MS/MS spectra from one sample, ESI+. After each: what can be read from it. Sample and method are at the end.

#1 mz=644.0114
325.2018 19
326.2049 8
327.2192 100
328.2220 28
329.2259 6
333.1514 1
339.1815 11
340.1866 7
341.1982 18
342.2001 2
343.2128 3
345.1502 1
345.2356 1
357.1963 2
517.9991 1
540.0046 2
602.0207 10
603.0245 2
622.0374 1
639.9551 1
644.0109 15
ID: Likely inorganic or metal-containing ion. This scan alone may not settle the call. Confidence 0.78. RT 0.0 min.

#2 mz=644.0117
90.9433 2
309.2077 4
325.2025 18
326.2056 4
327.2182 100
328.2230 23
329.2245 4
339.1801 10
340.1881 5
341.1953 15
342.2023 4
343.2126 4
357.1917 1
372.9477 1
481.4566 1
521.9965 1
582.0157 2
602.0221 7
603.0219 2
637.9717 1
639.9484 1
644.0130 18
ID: Likely inorganic or metal-containing ion. This scan alone may not settle the call. Confidence 0.78. RT 0.1 min.

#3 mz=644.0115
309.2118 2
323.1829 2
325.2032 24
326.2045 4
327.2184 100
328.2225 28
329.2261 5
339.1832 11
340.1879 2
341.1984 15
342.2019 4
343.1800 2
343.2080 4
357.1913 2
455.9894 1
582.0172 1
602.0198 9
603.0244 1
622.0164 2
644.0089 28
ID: Likely inorganic or metal-containing ion. This scan alone may not settle the call. Confidence 0.78. RT 0.1 min.

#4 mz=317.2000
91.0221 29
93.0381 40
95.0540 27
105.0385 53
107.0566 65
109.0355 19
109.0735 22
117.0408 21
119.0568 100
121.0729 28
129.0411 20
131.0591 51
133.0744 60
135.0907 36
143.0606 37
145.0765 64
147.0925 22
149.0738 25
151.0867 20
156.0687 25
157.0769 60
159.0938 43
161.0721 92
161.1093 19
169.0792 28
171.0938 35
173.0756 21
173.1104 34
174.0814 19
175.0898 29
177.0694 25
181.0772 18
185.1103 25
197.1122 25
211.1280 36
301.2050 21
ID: Fragments with one fitting formula: 143.0606 C9H7N2+. RT 0.1 min.

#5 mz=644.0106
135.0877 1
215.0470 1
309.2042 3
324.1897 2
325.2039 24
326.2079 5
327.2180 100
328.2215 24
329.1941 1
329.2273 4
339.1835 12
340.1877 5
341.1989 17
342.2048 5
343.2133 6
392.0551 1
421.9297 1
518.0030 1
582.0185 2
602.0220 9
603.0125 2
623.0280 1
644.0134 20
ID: Likely inorganic or metal-containing ion. This scan alone may not settle the call. Confidence 0.78. RT 0.1 min.

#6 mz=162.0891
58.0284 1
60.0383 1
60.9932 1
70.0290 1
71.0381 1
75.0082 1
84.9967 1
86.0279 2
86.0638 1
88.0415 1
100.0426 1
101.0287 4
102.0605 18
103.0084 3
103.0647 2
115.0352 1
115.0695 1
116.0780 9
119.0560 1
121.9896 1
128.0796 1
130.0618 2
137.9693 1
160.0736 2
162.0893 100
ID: Fragments with one fitting formula: 70.0290 C3H4NO+, 58.0284 C2H4NO+. RT 0.3 min.

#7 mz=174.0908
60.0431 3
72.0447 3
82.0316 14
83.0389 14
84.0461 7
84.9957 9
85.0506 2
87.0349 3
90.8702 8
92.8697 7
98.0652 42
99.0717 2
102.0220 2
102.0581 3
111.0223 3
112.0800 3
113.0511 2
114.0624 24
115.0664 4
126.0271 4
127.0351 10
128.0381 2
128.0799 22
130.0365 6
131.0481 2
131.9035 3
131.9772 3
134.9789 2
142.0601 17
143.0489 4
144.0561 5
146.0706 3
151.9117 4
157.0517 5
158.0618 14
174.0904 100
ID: Neutral losses: CH5N to 143.0489. Fragments with one fitting formula: 144.0561 C8H6N3+, 72.0447 C3H6NO+. RT 0.3 min.

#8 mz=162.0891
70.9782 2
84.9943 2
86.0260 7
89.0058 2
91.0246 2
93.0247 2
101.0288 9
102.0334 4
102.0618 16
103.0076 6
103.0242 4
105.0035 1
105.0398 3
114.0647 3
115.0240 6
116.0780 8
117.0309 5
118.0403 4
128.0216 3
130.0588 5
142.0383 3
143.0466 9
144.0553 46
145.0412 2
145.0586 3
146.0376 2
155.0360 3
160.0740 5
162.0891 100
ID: Neutral losses: C2H7N to 117.0309. Fragments with one fitting formula: 118.0403 C6H4N3+. RT 0.3 min.

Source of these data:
Source: Lobophytum sp.
Acquired on: maXis
This injection: material: soft coral extract
Study: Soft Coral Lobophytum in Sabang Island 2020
